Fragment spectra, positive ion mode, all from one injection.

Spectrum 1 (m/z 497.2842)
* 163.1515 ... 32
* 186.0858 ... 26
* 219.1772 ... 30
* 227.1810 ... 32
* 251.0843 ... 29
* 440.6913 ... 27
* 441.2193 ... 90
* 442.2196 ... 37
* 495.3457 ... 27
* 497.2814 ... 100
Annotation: Mass differences fit C4H8 to 441.2193. Best ion formula, uncertain: C28H43NaO4P+. This ion alone may not settle the call. Retention 7.5 min.

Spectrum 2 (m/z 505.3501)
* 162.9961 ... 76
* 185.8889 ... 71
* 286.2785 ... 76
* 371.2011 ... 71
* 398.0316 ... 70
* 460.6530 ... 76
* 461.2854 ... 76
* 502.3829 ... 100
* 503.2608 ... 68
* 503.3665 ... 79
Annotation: Best ion formula, uncertain: C30H49O6+. This scan alone may not settle the call. Much of the strong signal is not assigned to this ion. Retention 8.5 min.

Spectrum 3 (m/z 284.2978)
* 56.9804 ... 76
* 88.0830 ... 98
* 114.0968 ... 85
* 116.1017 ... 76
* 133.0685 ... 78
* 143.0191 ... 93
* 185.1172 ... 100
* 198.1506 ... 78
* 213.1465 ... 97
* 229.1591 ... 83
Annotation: Best ion formula, uncertain: C18H38NO+. This scan alone may not settle the call. Much of the strong signal is not assigned to this ion. Retention 7.5 min.

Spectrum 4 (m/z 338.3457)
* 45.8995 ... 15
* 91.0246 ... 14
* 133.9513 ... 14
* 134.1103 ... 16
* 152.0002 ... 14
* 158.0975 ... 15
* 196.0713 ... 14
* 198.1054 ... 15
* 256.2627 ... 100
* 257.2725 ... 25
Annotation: Best ion formula, uncertain: C22H44NO+. This scan alone may not settle the call. Much of the strong signal is not assigned to this ion. Retention 7.9 min.

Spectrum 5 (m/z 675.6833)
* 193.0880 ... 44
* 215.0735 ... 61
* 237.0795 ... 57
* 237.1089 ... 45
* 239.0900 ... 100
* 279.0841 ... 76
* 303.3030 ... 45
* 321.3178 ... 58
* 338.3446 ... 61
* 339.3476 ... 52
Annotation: Best ion formula, uncertain: C44H87N2O2+. This scan alone may not settle the call. Much of the strong signal is not assigned to this ion. Retention 8.2 min.

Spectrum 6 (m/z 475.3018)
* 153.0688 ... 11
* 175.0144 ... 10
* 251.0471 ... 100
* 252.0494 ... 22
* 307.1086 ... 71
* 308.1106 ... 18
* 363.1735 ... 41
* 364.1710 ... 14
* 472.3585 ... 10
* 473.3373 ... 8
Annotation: [M+H]+ of C28H43O4P; best candidate, uncertain: bis(2,4-ditert-butylphenyl) hydrogen phosphate, CC(C)(C)c1ccc(OP(=O)(O)Oc2ccc(C(C)(C)C)cc2C(C)(C)C)c(C(C)(C)C)c1. This scan alone may not settle the call. Estimated probability 0.61. Retention 7.5 min.
Possible structures for C28H43O4P [M+H]+ (probability): bis(2,4-ditert-butylphenyl) hydrogen phosphate, CC(C)(C)c1ccc(OP(=O)(O)Oc2ccc(C(C)(C)C)cc2C(C)(C)C)c(C(C)(C)C)c1: 0.61; none of these: 0.39

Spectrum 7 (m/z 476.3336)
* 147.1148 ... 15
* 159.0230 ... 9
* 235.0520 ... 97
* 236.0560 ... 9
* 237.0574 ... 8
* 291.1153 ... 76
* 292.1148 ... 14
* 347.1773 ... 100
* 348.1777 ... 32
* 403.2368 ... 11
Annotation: [M+NH4]+ of C28H43O3P; best candidate, uncertain: bis(2,4-ditert-butylphenyl) hydrogen phosphite, CC(C)(C)c1ccc(OP(O)Oc2ccc(C(C)(C)C)cc2C(C)(C)C)c(C(C)(C)C)c1. Likely class: Benzene and substituted derivatives. Estimated probability 0.54. Retention 8.1 min.
Possible structures for C28H43O3P [M+NH4]+ (probability): bis(2,4-ditert-butylphenyl) hydrogen phosphite, CC(C)(C)c1ccc(OP(O)Oc2ccc(C(C)(C)C)cc2C(C)(C)C)c(C(C)(C)C)c1: 0.54; none of these: 0.46

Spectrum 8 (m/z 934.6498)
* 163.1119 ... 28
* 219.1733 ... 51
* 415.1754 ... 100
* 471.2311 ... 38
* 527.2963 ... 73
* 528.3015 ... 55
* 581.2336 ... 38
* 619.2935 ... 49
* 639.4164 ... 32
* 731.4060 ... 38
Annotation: Best ion formula, uncertain: C56H88NO10+. This ion alone may not settle the call. Estimated probability 0.53. Retention 8.2 min.

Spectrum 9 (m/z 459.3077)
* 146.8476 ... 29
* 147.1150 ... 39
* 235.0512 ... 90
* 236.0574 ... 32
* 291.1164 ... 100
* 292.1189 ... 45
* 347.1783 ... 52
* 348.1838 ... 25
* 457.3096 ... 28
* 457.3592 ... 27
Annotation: Ion C28H44O3P+, likely [M+H]+ of C28H43O3P; structure open. Likely class: Benzene and substituted derivatives. This scan alone may not settle the call. Estimated probability 0.84. Retention 8.1 min.
Possible structures for C28H43O3P [M+H]+ (probability): bis(2,4-ditert-butylphenyl) hydrogen phosphite, CC(C)(C)c1ccc(OP(O)Oc2ccc(C(C)(C)C)cc2C(C)(C)C)c(C(C)(C)C)c1: 0.40; bis(3,5-ditert-butylphenyl) hydrogen phosphite, CC(C)(C)c1cc(OP(O)Oc2cc(C(C)(C)C)cc(C(C)(C)C)c2)cc(C(C)(C)C)c1: 0.03; bis(3,4-ditert-butylphenyl) hydrogen phosphite, CC(C)(C)c1ccc(OP(O)Oc2ccc(C(C)(C)C)c(C(C)(C)C)c2)cc1C(C)(C)C: 0.03; none of these: 0.54

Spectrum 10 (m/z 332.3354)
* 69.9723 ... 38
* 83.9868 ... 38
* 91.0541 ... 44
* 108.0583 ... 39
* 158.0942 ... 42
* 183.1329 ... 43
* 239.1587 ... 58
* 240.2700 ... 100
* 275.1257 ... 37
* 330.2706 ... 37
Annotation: Best ion formula, uncertain: C23H42N+. This scan alone may not settle the call. Much of the strong signal is not assigned to this ion. Retention 8.6 min.

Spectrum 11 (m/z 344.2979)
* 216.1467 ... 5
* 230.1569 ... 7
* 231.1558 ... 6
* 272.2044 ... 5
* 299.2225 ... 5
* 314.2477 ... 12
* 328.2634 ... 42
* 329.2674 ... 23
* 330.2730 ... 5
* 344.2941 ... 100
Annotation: Best ion formula, uncertain: C23H38NO+. This scan alone may not settle the call. Estimated probability 0.75. Retention 8.4 min.

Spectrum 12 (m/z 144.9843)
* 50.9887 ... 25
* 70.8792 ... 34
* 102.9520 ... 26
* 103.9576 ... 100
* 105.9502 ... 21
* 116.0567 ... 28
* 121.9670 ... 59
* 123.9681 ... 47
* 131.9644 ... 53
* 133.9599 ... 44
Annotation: Likely inorganic or metal-containing ion. Estimated probability 0.80. Retention 8.8 min.

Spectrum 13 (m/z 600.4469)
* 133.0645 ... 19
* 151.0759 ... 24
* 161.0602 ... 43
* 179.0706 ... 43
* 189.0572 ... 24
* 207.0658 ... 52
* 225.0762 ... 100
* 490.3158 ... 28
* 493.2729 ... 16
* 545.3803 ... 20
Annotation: Best ion formula, uncertain: C33H62NO8+. This scan alone may not settle the call. Estimated probability 0.77. Retention 8.4 min.

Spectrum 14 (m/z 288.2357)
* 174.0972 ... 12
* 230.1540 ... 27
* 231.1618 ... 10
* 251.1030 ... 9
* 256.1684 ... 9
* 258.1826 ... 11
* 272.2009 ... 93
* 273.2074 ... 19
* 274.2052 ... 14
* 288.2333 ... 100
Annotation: Best ion formula, uncertain: C19H30NO+. This scan alone may not settle the call. Estimated probability 0.74. Retention 7.3 min.

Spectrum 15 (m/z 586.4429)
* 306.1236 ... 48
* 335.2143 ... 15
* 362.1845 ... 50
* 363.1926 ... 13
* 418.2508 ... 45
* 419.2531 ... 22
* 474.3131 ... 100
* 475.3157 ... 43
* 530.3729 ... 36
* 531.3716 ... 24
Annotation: Mass differences fit C4H8 to 530.3729. Ion C36H61NO3P+, likely [M+H]+ of C36H60NO3P; structure open. Likely class: Benzene and substituted derivatives. Estimated probability 0.78. Retention 8.6 min.
Possible structures for C36H60NO3P [M+H]+ (probability): CCCCN(CCCC)P(=O)(Oc1ccc(C(C)(C)C)cc1C(C)(C)C)Oc1ccc(C(C)(C)C)cc1C(C)(C)C (in silico): 0.11; CC(C)(C)c1cc(C(C)(C)C)c(OP(N)(=O)Oc2c(C(C)(C)C)cc(C(C)(C)C)cc2C(C)(C)C)c(C(C)(C)C)c1 (in silico): 0.03; none of these: 0.86

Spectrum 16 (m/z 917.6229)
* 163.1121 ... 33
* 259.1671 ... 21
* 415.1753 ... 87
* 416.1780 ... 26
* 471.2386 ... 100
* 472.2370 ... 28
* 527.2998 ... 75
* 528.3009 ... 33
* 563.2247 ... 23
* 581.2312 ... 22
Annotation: [M+H]+ of C56H84O10; best candidate, uncertain: CC(C)(C)c1cc(CCC(=O)OCC(CO)(COC(=O)CCc2cc(C(C)(C)C)c(O)c(C(C)(C)C)c2)COC(=O)CCc2cc(C(C)(C)C)c(O)c(C(C)(C)C)c2)cc(C(C)(C)C)c1O. Estimated probability 0.70. Retention 8.2 min.
Possible structures for C56H84O10 [M+H]+ (probability): CC(C)(C)c1cc(CCC(=O)OCC(CO)(COC(=O)CCc2cc(C(C)(C)C)c(O)c(C(C)(C)C)c2)COC(=O)CCc2cc(C(C)(C)C)c(O)c(C(C)(C)C)c2)cc(C(C)(C)C)c1O: 0.70; none of these: 0.30

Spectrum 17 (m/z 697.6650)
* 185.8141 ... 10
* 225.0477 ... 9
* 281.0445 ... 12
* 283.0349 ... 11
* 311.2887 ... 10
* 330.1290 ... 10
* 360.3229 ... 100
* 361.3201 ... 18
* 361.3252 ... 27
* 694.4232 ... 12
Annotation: Best ion formula, uncertain: C44H86N2NaO2+. This scan alone may not settle the call. Estimated probability 0.89. Retention 8.2 min.

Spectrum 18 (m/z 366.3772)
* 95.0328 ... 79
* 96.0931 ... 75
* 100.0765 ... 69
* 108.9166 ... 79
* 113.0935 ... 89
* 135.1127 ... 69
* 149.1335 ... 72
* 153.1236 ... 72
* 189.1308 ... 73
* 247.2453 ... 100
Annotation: Best ion formula, uncertain: C24H48NO+. This scan alone may not settle the call. Much of the strong signal is not assigned to this ion. Retention 8.9 min.

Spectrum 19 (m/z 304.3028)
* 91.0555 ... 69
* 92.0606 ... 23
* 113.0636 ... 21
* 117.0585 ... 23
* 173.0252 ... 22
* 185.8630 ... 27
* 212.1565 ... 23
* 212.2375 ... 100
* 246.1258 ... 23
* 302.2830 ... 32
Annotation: Best ion formula, uncertain: C21H38N+. Much of the strong signal is not assigned to this ion. Retention 8.1 min.

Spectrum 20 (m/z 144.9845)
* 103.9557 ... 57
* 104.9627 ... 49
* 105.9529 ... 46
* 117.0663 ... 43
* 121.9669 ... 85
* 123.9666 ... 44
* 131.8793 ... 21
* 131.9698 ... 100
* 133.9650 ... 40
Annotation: Best ion formula, uncertain: C5H2N2NaS+. This scan alone may not settle the call. Much of the strong signal is not assigned to this ion. Retention 8.2 min.

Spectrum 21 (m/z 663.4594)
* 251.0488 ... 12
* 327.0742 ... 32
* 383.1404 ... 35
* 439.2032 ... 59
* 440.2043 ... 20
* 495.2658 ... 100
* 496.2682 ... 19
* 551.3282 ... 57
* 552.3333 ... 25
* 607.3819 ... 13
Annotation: Ion C42H64O4P+, likely [M+H]+ of C42H63O4P; structure open. Estimated probability 0.81. Retention 8.9 min.
Possible structures for C42H63O4P [M+H]+ (probability): Tris(2,4-di-tert-butylphenyl)phosphate, CC(C)(C)c1ccc(OP(=O)(Oc2ccc(C(C)(C)C)cc2C(C)(C)C)Oc2ccc(C(C)(C)C)cc2C(C)(C)C)c(C(C)(C)C)c1: 0.29; tris(2,6-ditert-butylphenyl) phosphate, CC(C)(C)c1cccc(C(C)(C)C)c1OP(=O)(Oc1c(C(C)(C)C)cccc1C(C)(C)C)Oc1c(C(C)(C)C)cccc1C(C)(C)C: 0.05; tris(2,5-ditert-butylphenyl) phosphate, CC(C)(C)c1ccc(C(C)(C)C)c(OP(=O)(Oc2cc(C(C)(C)C)ccc2C(C)(C)C)Oc2cc(C(C)(C)C)ccc2C(C)(C)C)c1: 0.04; tris(2,3-ditert-butylphenyl) phosphate, CC(C)(C)c1cccc(OP(=O)(Oc2cccc(C(C)(C)C)c2C(C)(C)C)Oc2cccc(C(C)(C)C)c2C(C)(C)C)c1C(C)(C)C: 0.04; none of these: 0.58

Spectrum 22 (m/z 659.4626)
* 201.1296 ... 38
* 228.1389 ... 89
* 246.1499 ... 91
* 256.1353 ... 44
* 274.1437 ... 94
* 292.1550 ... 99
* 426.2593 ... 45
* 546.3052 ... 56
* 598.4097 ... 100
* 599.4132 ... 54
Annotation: Ion C36H64N2NaO7+, likely [M+Na]+ of C36H64N2O7; structure open. This scan alone may not settle the call. Estimated probability 0.79. Retention 8.0 min.

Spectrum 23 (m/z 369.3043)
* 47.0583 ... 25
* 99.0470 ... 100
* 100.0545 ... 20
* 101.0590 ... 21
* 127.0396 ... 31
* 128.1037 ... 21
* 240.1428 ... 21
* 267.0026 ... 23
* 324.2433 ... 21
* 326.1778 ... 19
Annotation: Best ion formula, uncertain: C22H41O4+. This scan alone may not settle the call. Much of the strong signal is not assigned to this ion. Retention 8.0 min.

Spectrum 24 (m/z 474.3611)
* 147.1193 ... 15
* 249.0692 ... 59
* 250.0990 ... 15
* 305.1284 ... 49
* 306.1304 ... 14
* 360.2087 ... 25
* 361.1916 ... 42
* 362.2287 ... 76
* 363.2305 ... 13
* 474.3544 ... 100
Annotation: Best ion formula, uncertain: C26H50NO6+. The selected precursor is its M+2 isotope peak. Retention 7.9 min.

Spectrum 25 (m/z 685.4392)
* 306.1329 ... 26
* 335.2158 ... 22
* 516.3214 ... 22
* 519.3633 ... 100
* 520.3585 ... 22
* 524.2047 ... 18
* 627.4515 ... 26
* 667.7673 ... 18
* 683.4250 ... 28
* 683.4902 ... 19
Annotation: Ion formula C42H63NaO4P+; adduct and structure open. This ion alone may not settle the call. Retention 8.5 min.

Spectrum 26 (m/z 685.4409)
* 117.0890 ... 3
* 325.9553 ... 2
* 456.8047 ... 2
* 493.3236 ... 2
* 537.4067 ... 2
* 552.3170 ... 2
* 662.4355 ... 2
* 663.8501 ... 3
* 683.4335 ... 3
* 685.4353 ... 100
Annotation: Best ion formula, uncertain: C42H63NaO4P+. This ion alone may not settle the call. Retention 8.9 min.

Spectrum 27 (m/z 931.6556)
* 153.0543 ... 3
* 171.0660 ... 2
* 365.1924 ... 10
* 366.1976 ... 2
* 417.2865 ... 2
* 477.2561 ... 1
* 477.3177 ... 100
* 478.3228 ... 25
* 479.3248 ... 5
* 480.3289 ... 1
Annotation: Best ion formula, uncertain: C52H92NaO12+. Estimated probability 0.66. Retention 7.8 min.

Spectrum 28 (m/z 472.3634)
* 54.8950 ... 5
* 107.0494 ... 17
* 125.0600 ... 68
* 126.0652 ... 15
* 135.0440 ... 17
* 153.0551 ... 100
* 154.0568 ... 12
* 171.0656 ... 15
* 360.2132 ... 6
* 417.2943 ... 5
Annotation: Ion C26H50NO6+, likely [M+NH4]+ of C26H46O6; structure open. Estimated probability 0.84. Retention 7.9 min.

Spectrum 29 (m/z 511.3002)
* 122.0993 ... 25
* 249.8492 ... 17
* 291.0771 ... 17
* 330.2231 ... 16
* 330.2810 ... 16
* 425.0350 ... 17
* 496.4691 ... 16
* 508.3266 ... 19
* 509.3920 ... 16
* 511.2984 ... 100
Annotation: Best ion formula, uncertain: C29H45NaO4P+. This ion alone may not settle the call. Much of the strong signal is not assigned to this ion. Retention 8.1 min.

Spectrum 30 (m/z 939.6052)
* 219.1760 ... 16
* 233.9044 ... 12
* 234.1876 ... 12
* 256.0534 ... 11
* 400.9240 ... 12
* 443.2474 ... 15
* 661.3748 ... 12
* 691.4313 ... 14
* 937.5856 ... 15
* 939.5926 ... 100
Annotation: Best ion formula, uncertain: C56H84NaO10+. This ion alone may not settle the call. Retention 8.3 min.

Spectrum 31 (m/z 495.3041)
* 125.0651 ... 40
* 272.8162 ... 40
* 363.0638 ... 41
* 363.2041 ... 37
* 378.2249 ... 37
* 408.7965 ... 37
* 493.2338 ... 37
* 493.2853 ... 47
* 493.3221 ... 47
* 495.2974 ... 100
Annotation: Best ion formula, uncertain: C29H45NaO3P+. This ion alone may not settle the call. Much of the strong signal is not assigned to this ion. Retention 8.0 min.

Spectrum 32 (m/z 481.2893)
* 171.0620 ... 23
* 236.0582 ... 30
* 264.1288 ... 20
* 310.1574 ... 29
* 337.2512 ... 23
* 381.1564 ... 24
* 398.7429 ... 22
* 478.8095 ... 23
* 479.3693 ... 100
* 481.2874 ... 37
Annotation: Best ion formula, uncertain: C28H43NaO3P+. This ion alone may not settle the call. Much of the strong signal is not assigned to this ion. Retention 8.1 min.

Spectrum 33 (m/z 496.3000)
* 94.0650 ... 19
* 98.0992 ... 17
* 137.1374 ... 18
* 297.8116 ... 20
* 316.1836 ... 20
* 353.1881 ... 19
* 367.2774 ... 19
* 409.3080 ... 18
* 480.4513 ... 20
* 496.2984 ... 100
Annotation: Best ion formula, uncertain: C28H44NNaO3P+. This ion alone may not settle the call. Retention 7.4 min.

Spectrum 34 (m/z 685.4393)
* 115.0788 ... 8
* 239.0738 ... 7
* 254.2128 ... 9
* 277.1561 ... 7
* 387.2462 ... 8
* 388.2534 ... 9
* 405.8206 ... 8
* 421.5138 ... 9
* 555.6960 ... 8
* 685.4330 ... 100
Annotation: Best ion formula, uncertain: C42H63NaO4P+. This ion alone may not settle the call. Retention 7.4 min.

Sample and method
Mass spectrometer: maXis
Sample: dose: 10 µM; extract: methanol; run type: standard
Data set: NIH Pharmacologically Active Library
Accession: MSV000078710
